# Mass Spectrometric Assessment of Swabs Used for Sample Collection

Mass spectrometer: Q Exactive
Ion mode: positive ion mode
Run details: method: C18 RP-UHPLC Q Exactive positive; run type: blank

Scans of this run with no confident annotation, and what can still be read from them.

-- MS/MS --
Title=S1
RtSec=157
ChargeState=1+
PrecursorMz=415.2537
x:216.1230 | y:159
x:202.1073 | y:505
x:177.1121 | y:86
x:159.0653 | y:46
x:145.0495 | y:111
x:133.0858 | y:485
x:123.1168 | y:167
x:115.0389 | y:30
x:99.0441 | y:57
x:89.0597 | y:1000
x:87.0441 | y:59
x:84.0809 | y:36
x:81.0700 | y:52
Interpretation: [M+H]+ of C18H38O10, probably Nonaethylene glycol, OCCOCCOCCOCCOCCOCCOCCOCCOCCO. Class: Organooxygen compounds. Confidence 0.86.
Ranked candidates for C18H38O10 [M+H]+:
  Nonaethylene glycol, OCCOCCOCCOCCOCCOCCOCCOCCOCCO, p=86%
  none of these, p=14%
Fragment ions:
  m/z 177.1121 C8H17O4+
  m/z 159.0653 C7H11O4+
  m/z 145.0495 C6H9O4+
  m/z 133.0858 C6H13O3+
  m/z 123.1168 C9H15+
  m/z 99.0441 C5H7O2+
  m/z 89.0597 C4H9O2+
  m/z 87.0441 C4H7O2+
  m/z 81.0700 C6H9+

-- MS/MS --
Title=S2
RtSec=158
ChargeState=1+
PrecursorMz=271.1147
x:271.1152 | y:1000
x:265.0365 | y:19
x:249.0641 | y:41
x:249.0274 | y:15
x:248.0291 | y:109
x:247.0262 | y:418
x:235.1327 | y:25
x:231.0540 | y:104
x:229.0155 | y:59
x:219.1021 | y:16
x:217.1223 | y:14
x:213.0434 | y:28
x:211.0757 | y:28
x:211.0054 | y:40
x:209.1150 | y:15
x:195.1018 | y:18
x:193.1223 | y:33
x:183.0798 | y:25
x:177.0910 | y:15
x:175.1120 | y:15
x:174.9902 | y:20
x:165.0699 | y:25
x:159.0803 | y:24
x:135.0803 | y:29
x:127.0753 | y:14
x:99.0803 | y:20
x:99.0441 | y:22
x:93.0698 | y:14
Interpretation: Best ion formula, uncertain: C11H20NaO6+. Another ion of the same compound would help confirm this.

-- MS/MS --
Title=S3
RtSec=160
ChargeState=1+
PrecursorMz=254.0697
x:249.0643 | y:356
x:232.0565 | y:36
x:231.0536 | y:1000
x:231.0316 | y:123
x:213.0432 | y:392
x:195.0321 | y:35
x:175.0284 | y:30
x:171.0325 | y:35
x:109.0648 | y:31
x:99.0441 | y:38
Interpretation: Reads as metal adduct ion. Confidence 0.73.

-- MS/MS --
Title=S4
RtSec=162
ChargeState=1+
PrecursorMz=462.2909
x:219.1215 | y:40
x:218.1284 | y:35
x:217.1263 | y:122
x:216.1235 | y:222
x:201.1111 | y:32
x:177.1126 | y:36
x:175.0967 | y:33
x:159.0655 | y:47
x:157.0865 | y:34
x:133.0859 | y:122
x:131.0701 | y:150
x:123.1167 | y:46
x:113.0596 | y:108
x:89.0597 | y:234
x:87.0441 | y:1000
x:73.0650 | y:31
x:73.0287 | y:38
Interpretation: Best ion formula, uncertain: C19H44NO11+. Another ion of the same compound would help confirm this. Confidence 0.71.
Fragment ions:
  m/z 219.1215 C10H19O5+
  m/z 216.1235 C10H18NO4+
  m/z 159.0655 C7H11O4+
  m/z 133.0859 C6H13O3+
  m/z 131.0701 C6H11O3+
  m/z 123.1167 C9H15+
  m/z 113.0596 C6H9O2+
  m/z 89.0597 C4H9O2+
  m/z 87.0441 C4H7O2+

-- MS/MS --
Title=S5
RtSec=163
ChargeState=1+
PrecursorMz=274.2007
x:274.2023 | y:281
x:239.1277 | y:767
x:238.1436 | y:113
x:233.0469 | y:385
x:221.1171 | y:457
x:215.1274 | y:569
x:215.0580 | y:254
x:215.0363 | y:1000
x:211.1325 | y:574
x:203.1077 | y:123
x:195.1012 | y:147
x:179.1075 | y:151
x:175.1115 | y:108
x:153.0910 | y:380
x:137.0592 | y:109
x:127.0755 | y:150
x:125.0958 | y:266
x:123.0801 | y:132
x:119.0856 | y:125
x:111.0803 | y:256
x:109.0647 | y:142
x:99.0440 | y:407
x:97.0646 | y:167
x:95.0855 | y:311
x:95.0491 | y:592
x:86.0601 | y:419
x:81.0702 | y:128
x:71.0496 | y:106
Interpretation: Likely formula C14H28NO4 ([M]+, ion C14H28NO4+). A better scan would help confirm this. Confidence 0.89.
Ranked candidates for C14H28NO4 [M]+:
  2-(8-carboxyoctanoyloxy)ethyl-trimethylazanium, C[N+](C)(C)CCOC(=O)CCCCCCCC(=O)O (in silico), p=18%
  none of these, p=82%
Fragment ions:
  m/z 274.2023 C14H28NO4+ (precursor)
  m/z 215.1274 C11H19O4+
  m/z 211.1325 C12H19O3+
  m/z 179.1075 C11H15O2+
  m/z 175.1115 C12H15O+
  m/z 137.0592 C8H9O2+
  m/z 127.0755 C7H11O2+
  m/z 125.0958 C8H13O+
  m/z 123.0801 C8H11O+
  m/z 119.0856 C9H11+
  m/z 111.0803 C7H11O+
  m/z 109.0647 C7H9O+
  m/z 99.0440 C5H7O2+
  m/z 97.0646 C6H9O+
  m/z 95.0855 C7H11+
  m/z 95.0491 C6H7O+
  m/z 86.0601 C4H8NO+
  m/z 81.0702 C6H9+
  m/z 71.0496 C4H7O+

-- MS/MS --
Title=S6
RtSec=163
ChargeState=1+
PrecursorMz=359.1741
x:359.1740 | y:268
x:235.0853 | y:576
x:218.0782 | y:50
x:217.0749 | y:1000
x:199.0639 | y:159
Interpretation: Reads as metal adduct ion. Confidence 0.77.

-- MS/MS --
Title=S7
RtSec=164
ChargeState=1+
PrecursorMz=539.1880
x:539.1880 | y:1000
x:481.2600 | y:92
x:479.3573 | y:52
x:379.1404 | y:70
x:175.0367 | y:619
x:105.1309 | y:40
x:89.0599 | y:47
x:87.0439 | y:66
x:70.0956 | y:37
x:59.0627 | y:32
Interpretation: Fragments with one fitting formula: 89.0599 C4H9O2+, 87.0439 C4H7O2+. Formula candidates: C27H32NaO10+ 0.41.

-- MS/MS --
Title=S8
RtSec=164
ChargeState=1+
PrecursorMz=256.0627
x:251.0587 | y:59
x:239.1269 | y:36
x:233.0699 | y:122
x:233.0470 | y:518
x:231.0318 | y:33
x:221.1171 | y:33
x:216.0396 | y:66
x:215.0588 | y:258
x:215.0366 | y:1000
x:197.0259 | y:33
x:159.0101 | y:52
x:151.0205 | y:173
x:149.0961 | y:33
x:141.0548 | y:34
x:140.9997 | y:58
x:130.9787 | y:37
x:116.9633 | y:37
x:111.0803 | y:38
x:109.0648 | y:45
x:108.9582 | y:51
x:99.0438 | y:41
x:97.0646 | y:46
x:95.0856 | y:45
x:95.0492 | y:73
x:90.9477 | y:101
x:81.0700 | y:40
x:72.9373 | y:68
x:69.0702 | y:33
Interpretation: Likely iron adduct ion: FeC10H18NO3+. Confidence 0.79.

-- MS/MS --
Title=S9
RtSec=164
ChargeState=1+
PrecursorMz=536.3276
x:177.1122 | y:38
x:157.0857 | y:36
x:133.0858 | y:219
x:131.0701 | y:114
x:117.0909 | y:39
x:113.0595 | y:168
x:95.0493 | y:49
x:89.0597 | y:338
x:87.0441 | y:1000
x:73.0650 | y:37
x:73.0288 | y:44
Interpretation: Likely formula C22H46O13 ([M+NH4]+, ion C22H50NO13+). Class: Organooxygen compounds. Confidence 0.84.
Fragment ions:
  m/z 133.0858 C6H13O3+
  m/z 131.0701 C6H11O3+
  m/z 113.0595 C6H9O2+
  m/z 95.0493 C6H7O+
  m/z 89.0597 C4H9O2+
  m/z 87.0441 C4H7O2+
  m/z 73.0288 C3H5O2+

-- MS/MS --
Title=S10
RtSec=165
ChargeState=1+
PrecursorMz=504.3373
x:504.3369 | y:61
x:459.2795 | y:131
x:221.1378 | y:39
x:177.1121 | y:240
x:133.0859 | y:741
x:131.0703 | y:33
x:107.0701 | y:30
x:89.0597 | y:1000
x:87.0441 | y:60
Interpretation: Tentatively CCOCCOCCOCCOCCOCCOCCOCCOCCOCCOCCO (C22H46O11, [M+NH4]+). Class: Organooxygen compounds. Confidence 0.64.
Ranked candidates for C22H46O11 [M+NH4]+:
  CCOCCOCCOCCOCCOCCOCCOCCOCCOCCOCCO, p=64%
  OCCOCCOCCOCCOCCCCOCCOCCOCCOCCOCCO, p=3%
  none of these, p=33%
Fragment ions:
  m/z 504.3369 C22H50NO11+ (precursor)
  m/z 459.2795 C20H43O11+
  m/z 177.1121 C8H17O4+
  m/z 133.0859 C6H13O3+
  m/z 89.0597 C4H9O2+
  m/z 87.0441 C4H7O2+

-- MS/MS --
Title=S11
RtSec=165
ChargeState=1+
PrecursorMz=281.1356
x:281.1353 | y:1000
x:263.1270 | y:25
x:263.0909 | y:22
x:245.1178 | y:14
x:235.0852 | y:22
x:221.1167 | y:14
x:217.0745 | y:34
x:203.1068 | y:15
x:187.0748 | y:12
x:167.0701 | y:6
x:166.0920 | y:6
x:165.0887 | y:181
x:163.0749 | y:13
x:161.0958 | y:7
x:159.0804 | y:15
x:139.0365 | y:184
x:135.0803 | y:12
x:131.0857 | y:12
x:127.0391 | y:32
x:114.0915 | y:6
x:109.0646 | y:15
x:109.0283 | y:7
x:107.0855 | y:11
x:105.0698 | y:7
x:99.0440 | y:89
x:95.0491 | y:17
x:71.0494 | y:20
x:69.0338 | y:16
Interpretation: Best ion formula, uncertain: C13H22NaO5+. Confidence 0.81.
Fragment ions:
  m/z 281.1353 C13H22NaO5+ (precursor)
  m/z 221.1167 C13H17O3+
  m/z 203.1068 C13H15O2+
  m/z 165.0887 C8H14NaO2+
  m/z 163.0749 C10H11O2+
  m/z 159.0804 C11H11O+
  m/z 139.0365 C5H8NaO3+
  m/z 135.0803 C9H11O+
  m/z 131.0857 C10H11+
  m/z 127.0391 C6H7O3+
  m/z 109.0646 C7H9O+
  m/z 107.0855 C8H11+
  m/z 99.0440 C5H7O2+
  m/z 95.0491 C6H7O+
  m/z 71.0494 C4H7O+
  m/z 69.0338 C4H5O+

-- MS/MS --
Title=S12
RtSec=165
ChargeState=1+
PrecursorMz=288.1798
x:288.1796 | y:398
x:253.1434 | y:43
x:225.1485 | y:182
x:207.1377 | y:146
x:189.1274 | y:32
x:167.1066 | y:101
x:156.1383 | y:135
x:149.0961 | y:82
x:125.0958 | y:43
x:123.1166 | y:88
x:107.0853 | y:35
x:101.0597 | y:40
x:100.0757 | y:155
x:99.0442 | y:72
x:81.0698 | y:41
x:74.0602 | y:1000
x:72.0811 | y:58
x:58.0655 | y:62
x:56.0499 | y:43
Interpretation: Likely formula C14H25NO5 ([M+H]+, ion C14H26NO5+). A better scan would help confirm this. Confidence 0.80.
Ranked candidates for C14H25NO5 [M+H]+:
  COC(=O)CCC(=O)OC1CC(C)(C)N(O)C(C)(C)C1, p=11%
  CC1(C)CC(OC(=O)CCCC(=O)O)CC(C)(C)N1O (in silico), p=8%
  CC(CC(=O)O)C(=O)OC1CC(C)(C)N(O)C(C)(C)C1, p=3%
  none of these, p=78%
Fragment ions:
  m/z 288.1796 C14H26NO5+ (precursor)
  m/z 253.1434 C14H21O4+
  m/z 225.1485 C13H21O3+
  m/z 207.1377 C13H19O2+
  m/z 167.1066 C10H15O2+
  m/z 156.1383 C9H18NO+
  m/z 149.0961 C10H13O+
  m/z 125.0958 C8H13O+
  m/z 123.1166 C9H15+
  m/z 101.0597 C5H9O2+
  m/z 100.0757 C5H10NO+
  m/z 99.0442 C5H7O2+
  m/z 81.0698 C6H9+
  m/z 74.0602 C3H8NO+
  m/z 72.0811 C4H10N+
  m/z 58.0655 C3H8N+
  m/z 56.0499 C3H6N+

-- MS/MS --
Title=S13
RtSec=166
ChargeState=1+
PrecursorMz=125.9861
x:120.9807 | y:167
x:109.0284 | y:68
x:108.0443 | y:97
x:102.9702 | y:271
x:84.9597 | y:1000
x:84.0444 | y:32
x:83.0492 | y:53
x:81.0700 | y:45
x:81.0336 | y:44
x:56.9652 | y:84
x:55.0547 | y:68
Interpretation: Likely calcium adduct ion: CaC3H4NO2+. Confidence 0.65.

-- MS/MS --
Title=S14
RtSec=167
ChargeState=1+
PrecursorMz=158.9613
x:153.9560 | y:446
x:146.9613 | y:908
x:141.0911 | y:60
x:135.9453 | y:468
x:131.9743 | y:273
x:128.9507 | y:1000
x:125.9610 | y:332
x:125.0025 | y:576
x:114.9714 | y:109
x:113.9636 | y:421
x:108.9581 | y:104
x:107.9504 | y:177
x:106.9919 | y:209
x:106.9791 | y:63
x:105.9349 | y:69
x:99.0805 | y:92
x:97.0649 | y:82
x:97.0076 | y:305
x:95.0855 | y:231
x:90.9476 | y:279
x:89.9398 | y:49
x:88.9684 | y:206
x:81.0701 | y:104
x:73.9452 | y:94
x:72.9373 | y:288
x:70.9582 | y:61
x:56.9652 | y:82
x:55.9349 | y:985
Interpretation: Reads as inorganic or metal-containing ion. Confidence 0.80.

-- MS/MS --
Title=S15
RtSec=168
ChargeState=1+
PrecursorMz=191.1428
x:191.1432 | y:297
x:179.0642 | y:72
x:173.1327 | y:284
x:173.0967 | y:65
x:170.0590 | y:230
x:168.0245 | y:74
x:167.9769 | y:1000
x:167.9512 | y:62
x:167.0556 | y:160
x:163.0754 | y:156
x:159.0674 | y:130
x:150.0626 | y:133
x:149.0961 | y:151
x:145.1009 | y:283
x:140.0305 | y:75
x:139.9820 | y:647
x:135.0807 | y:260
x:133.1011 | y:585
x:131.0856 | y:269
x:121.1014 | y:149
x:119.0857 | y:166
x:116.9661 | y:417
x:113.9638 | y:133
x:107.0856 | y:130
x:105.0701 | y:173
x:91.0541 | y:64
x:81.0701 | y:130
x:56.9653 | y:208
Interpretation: The ion is C13H19O+.
